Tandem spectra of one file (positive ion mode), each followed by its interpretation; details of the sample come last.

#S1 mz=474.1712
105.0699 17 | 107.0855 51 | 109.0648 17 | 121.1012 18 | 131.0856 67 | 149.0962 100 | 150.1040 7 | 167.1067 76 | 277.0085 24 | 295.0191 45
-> Small ions: 167.1067 C10H15O2+, 149.0962 C10H13O+, 131.0856 C10H11+, 107.0855 C8H11+, 105.0699 C8H9+. Formula: undetermined. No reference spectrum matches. Retention time: 10.5 min.

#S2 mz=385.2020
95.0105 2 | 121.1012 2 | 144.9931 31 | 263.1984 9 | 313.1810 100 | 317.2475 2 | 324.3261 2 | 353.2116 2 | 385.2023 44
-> Tentative composition C18H34NaO5S+. Retention time: 10.5 min.
Possible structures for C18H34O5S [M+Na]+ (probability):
- 0.13 CCCCCCCCCCCCOC(=O)CCS(=O)CCC(=O)O (in silico)
- 0.87 not listed

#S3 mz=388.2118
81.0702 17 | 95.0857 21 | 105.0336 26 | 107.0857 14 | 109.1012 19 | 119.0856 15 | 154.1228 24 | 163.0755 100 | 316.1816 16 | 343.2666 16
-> Tentative composition C22H30NO5+. Retention time: 10.5 min.
Possible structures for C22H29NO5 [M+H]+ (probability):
- 0.15 tirandamycin C, CC(C=CC(O)=C1C(=O)CNC1=O)=CC(C)C1OC2(C)OC(CC=C2C)C1C
- 0.04 CC12CCC3(O)C(CCC4=CC(=O)CCC43C)C1CCC2=C(NC=O)C(=O)O
- 0.81 not listed

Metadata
Source given for the study: environmental samples
Mass spectrometer: Q Exactive
Study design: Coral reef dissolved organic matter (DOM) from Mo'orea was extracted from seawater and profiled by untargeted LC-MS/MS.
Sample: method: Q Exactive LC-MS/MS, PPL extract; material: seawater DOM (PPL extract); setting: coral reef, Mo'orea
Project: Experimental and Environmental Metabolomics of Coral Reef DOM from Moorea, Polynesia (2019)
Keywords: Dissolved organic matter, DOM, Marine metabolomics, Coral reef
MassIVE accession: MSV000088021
